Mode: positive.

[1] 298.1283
strong [>25%]: 154.087 [C8H12NO2+], 155.090, 169.050 [C8H9O4+], 298.130 [C14H20NO6+ precursor]
medium [5-25%]: 70.066 [C4H8N+], 86.097 [C5H12N+], 116.071 [C5H10NO2+], 155.071 [C8H11O3+], 238.108 [C12H16NO4+], 280.118 [C14H18NO5+]
Annotation: Best ion formula, uncertain: C14H20NO6+. Estimated probability 0.72. tR 7.3 min.

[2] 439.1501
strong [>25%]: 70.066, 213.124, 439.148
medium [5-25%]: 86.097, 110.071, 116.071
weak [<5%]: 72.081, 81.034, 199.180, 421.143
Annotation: Fragments with one fitting formula: 116.071 C5H10NO2+, 110.071 C5H8N3+, 86.097 C5H12N+, 81.034 C5H5O+, 72.081 C4H10N+, 70.066 C4H8N+. tR 7.3 min.

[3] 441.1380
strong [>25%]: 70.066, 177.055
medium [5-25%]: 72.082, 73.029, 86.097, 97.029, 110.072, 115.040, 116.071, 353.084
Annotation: Fragments with one fitting formula: 116.071 C5H10NO2+, 115.040 C5H7O3+, 110.072 C5H8N3+, 97.029 C5H5O2+, 86.097 C5H12N+, 73.029 C3H5O2+, 72.082 C4H10N+, 70.066 C4H8N+. tR 7.3 min.

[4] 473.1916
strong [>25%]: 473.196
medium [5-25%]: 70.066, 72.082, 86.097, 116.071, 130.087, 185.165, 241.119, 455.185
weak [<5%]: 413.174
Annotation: Fragments with one fitting formula: 130.087 C6H12NO2+, 116.071 C5H10NO2+, 86.097 C5H12N+, 72.082 C4H10N+, 70.066 C4H8N+. tR 7.3 min.

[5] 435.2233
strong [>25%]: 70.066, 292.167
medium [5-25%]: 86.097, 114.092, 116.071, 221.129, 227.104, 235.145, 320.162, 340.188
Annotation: Fragments with one fitting formula: 116.071 C5H10NO2+, 114.092 C6H12NO+, 86.097 C5H12N+, 70.066 C4H8N+. Formula candidates: C21H31N4O6+, score 0.22. tR 7.3 min.

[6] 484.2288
strong [>25%]: 70.066 [C4H8N+], 116.071 [C5H10NO2+], 120.081 [C8H10N+], 235.120
medium [5-25%]: 86.097 [C5H12N+], 110.072 [C5H8N3+], 192.066 [C10H10NO3+], 220.061 [C11H10NO4+], 350.171, 364.163 [C15H26NO9+]
Annotation: Best ion formula, uncertain: C22H34N3O9+. Estimated probability 0.53. tR 7.3 min.

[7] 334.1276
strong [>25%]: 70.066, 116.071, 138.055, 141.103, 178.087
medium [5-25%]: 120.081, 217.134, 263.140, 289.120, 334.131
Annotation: Fragments with one fitting formula: 141.103 C7H13N2O+, 138.055 C7H8NO2+, 120.081 C8H10N+, 116.071 C5H10NO2+, 70.066 C4H8N+. tR 7.2 min.

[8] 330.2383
strong [>25%]: 72.082 [C4H10N+], 86.097 [C5H12N+], 185.165 [C10H21N2O+]
medium [5-25%]: 213.160 [C11H21N2O2+], 231.172 [C11H23N2O3+]
weak [<5%]: 70.066, 118.087, 186.169, 198.112, 287.116
Annotation: Likely formula C16H31N3O4 ([M+H]+, ion C16H32N3O4+). Estimated probability 0.99. tR 7.3 min.
Structure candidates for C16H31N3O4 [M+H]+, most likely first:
- Leu-Val-Val, CC(C)CC(N)C(=O)NC(C(=O)NC(C(=O)O)C(C)C)C(C)C 0.11
- Ile-Val-Val, CCC(C)C(N)C(=O)NC(C(=O)NC(C(=O)O)C(C)C)C(C)C 0.05
- Val-Ile-Val, CCC(C)C(NC(=O)C(N)C(C)C)C(=O)NC(C(=O)O)C(C)C 0.05
- Val-Leu-Val, CC(C)CC(NC(=O)C(N)C(C)C)C(=O)NC(C(=O)O)C(C)C 0.03
- something else 0.76

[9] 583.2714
strong [>25%]: 70.066 [C4H8N+], 86.097 [C5H12N+], 116.071 [C5H10NO2+]
medium [5-25%]: 72.082 [C4H10N+], 110.072 [C5H8N3+], 183.113 [C9H15N2O2+], 228.135 [C10H18N3O3+], 241.082 [C8H11N5O4+•], 245.113 [C8H15N5O4+•], 423.189 [C19H27N4O7+]
Annotation: Best ion formula, uncertain: C25H39N6O10+. Estimated probability 0.53. tR 7.3 min.

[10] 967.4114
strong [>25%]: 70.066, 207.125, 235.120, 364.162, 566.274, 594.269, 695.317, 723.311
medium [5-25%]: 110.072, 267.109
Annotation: Fragments with one fitting formula: 110.072 C5H8N3+, 70.066 C4H8N+. tR 7.3 min.

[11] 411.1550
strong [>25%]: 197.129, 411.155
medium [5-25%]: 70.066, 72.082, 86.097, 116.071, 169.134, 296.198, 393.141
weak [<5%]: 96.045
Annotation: Fragments with one fitting formula: 116.071 C5H10NO2+, 96.045 C5H6NO+, 86.097 C5H12N+, 72.082 C4H10N+, 70.066 C4H8N+. tR 7.2 min.

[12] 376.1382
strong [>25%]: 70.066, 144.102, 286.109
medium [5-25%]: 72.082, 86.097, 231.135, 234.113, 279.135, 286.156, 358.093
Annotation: Fragments with one fitting formula: 144.102 C7H14NO2+, 86.097 C5H12N+, 72.082 C4H10N+, 70.066 C4H8N+. tR 7.3 min.

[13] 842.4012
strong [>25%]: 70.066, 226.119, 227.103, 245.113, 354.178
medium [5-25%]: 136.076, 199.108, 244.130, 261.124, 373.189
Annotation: Fragments with one fitting formula: 136.076 C8H10NO+, 70.066 C4H8N+. tR 7.3 min.

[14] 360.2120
strong [>25%]: 70.066 [C4H8N+], 72.082 [C4H10N+], 86.097 [C5H12N+], 102.056 [C4H8NO2+], 144.102 [C7H14NO2+], 158.097 [C11H12N+], 201.124 [C9H17N2O3+], 213.124 [C10H17N2O3+], 215.140 [C10H19N2O3+], 245.129 [C14H17N2O2+]
Annotation: Best ion formula, uncertain: C16H30N3O6+. A better scan would help confirm this. Estimated probability 0.76. tR 7.2 min.
Structure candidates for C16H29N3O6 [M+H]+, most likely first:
- Ile-Glu-Val, CCC(C)C(N)C(=O)NC(CCC(=O)O)C(=O)NC(C(=O)O)C(C)C 0.09
- Leu-Glu-Val, CC(C)CC(N)C(=O)NC(CCC(=O)O)C(=O)NC(C(=O)O)C(C)C 0.07
- Val-Glu-Ile, CCC(C)C(NC(=O)C(CCC(=O)O)NC(=O)C(N)C(C)C)C(=O)O 0.04
- Glu-Ile-Val, CCC(C)C(NC(=O)C(N)CCC(=O)O)C(=O)NC(C(=O)O)C(C)C 0.03
- something else 0.77

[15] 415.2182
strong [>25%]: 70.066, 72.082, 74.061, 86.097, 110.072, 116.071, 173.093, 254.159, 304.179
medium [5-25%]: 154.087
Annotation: Fragments with one fitting formula: 173.093 C7H13N2O3+, 154.087 C8H12NO2+, 116.071 C5H10NO2+, 110.072 C5H8N3+, 86.097 C5H12N+, 74.061 C3H8NO+, 72.082 C4H10N+, 70.066 C4H8N+. Formula candidates: C18H31N4O7+, score 0.18. tR 7.3 min.

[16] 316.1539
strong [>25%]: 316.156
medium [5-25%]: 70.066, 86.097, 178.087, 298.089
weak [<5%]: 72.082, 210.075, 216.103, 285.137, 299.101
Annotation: Fragments with one fitting formula: 86.097 C5H12N+, 72.082 C4H10N+, 70.066 C4H8N+. tR 7.2 min.

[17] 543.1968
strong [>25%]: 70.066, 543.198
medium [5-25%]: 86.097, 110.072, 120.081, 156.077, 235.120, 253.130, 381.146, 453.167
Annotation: Mass differences fit C6H10O5 to 381.146. Fragments with one fitting formula: 156.077 C6H10N3O2+, 120.081 C8H10N+, 110.072 C5H8N3+, 86.097 C5H12N+, 70.066 C4H8N+. tR 7.2 min.

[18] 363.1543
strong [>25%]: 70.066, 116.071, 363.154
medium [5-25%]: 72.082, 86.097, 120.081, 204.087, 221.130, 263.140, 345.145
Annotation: Mass differences fit H2O to 345.145. Fragments with one fitting formula: 120.081 C8H10N+, 116.071 C5H10NO2+, 86.097 C5H12N+, 72.082 C4H10N+, 70.066 C4H8N+. tR 7.3 min.

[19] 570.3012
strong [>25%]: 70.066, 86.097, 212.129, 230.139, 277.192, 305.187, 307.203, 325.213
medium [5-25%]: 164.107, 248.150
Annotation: Fragments with one fitting formula: 86.097 C5H12N+, 70.066 C4H8N+. Formula candidates: C27H44N3O10+, score 0.10. tR 7.3 min.

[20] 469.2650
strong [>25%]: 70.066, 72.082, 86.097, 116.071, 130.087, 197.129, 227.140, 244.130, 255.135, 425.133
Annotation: Fragments with one fitting formula: 130.087 C6H12NO2+, 116.071 C5H10NO2+, 86.097 C5H12N+, 72.082 C4H10N+, 70.066 C4H8N+. Formula candidates: C22H37N4O7+, score 0.14. tR 7.2 min.

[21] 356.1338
strong [>25%]: 70.066 [C4H8N+], 86.097 [C5H12N+], 166.087 [C9H12NO2+], 212.093 [C10H14NO4+], 253.155, 296.115 [C14H18NO6+], 310.129 [C15H20NO6+], 315.067, 333.077, 338.124 [C16H20NO7+]
Annotation: Best ion formula, uncertain: C16H22NO8+. Estimated probability 0.56. tR 7.3 min.

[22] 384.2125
strong [>25%]: 70.066 [C4H8N+], 81.034 [C5H5O+], 86.097 [C5H12N+], 128.071 [C6H10NO2+], 144.102 [C7H14NO2+], 168.066 [C8H10NO3+], 177.055 [C10H9O3+], 196.061 [C9H10NO4+], 213.124 [C10H17N2O3+], 281.150 [C14H21N2O4+]
Annotation: Likely formula C18H29N3O6 ([M+H]+, ion C18H30N3O6+). Estimated probability 0.72. tR 7.3 min.

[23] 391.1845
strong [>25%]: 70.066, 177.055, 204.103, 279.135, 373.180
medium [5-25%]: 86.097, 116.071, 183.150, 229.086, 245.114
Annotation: Fragments with one fitting formula: 116.071 C5H10NO2+, 86.097 C5H12N+, 70.066 C4H8N+. tR 7.3 min.

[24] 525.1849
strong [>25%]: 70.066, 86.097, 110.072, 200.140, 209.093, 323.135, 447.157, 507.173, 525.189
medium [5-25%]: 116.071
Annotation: Fragments with one fitting formula: 116.071 C5H10NO2+, 110.072 C5H8N3+, 86.097 C5H12N+, 70.066 C4H8N+. tR 7.3 min.

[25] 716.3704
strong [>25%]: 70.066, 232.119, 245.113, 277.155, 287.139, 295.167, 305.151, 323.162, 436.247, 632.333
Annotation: Fragments with one fitting formula: 70.066 C4H8N+. tR 7.3 min.

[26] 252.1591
strong [>25%]: 86.097 [C5H12N+], 123.045 [C7H7O2+], 138.092 [C8H12NO+], 154.087 [C8H12NO2+], 180.103 [C10H14NO2+], 206.082, 252.160 [C14H22NO3+ precursor]
medium [5-25%]: 130.050 [C5H8NO3+], 234.077, 234.113
Annotation: Likely formula C14H21NO3 ([M+H]+, ion C14H22NO3+). Estimated probability 0.74. tR 7.3 min.

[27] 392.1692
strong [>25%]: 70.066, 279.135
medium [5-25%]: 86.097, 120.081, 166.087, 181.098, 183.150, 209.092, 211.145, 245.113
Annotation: Fragments with one fitting formula: 120.081 C8H10N+, 86.097 C5H12N+, 70.066 C4H8N+. tR 7.3 min.

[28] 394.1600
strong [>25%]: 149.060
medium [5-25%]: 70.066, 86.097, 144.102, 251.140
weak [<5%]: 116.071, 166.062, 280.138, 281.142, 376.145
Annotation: Fragments with one fitting formula: 144.102 C7H14NO2+, 86.097 C5H12N+, 70.066 C4H8N+. Formula candidates: C18H24N3O7+, score 0.32. tR 7.3 min.

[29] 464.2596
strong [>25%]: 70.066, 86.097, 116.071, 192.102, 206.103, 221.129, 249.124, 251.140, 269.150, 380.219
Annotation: Fragments with one fitting formula: 116.071 C5H10NO2+, 86.097 C5H12N+, 70.066 C4H8N+. Formula candidates: C20H38N3O9+, score 0.11. tR 7.3 min.

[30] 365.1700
strong [>25%]: 365.173 [C18H25N2O6+ precursor]
medium [5-25%]: 70.066 [C4H8N+], 86.097 [C5H12N+], 172.097 [C8H14NO3+], 182.118 [C10H16NO2+], 347.163 [C18H23N2O5+]
weak [<5%]: 116.071 [C5H10NO2+], 221.129 [C12H17N2O2+], 222.133, 251.103 [C12H15N2O4+]
Annotation: Best ion formula, uncertain: C18H25N2O6+. Estimated probability 0.62. tR 7.3 min.

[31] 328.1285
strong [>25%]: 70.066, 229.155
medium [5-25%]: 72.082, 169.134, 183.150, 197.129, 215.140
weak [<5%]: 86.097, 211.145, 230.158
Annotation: Fragments with one fitting formula: 72.082 C4H10N+, 70.066 C4H8N+. tR 7.3 min.

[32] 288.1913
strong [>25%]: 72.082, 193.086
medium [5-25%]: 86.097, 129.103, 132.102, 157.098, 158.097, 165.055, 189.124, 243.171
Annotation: Mass differences fit CH3NO to 243.171. Fragments with one fitting formula: 157.098 C7H13N2O2+, 132.102 C6H14NO2+, 129.103 C6H13N2O+, 86.097 C5H12N+, 72.082 C4H10N+. Formula candidates: C13H26N3O4+, score 0.23. tR 7.2 min.

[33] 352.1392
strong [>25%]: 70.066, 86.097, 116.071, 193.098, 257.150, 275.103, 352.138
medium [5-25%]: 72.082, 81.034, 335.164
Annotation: Fragments with one fitting formula: 116.071 C5H10NO2+, 86.097 C5H12N+, 81.034 C5H5O+, 72.082 C4H10N+, 70.066 C4H8N+. tR 7.2 min.

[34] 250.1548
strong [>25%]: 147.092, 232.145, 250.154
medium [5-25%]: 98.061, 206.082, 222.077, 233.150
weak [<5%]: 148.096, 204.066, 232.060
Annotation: Mass differences fit H2O to 232.145. Formula candidates: C13H20N3O2+, score 0.93. Top candidate: [M+H]+ of C13H19N3O2. Under C13H20N3O2+: peaks explained: 232.145 C13H18N3O+, 147.092 C9H11N2+, 98.061 C5H8NO+. tR 7.3 min.

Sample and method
Source given for the study: cereal vinegar sediment (food)
MS platform: Q Exactive HF-X
Sample metadata: extract: 80% methanol; material: cereal vinegar sediment; method: positive mode, HSS T3, Q Exactive HF-X
Data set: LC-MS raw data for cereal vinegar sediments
